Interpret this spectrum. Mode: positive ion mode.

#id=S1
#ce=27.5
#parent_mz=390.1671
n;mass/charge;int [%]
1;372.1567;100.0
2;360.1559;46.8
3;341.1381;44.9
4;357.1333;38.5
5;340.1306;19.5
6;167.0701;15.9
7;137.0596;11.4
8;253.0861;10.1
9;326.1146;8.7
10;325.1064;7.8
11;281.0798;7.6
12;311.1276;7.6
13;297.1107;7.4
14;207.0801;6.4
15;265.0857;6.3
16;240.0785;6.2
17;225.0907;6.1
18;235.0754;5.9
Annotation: Mass differences fit H2O to 372.1567.

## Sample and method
Species named by the depositors: Lonicera japonica
Instrument: Q Exactive
Dataset: Reference metabolome of Lonicera japonica, several tissues, redundant spectra removed
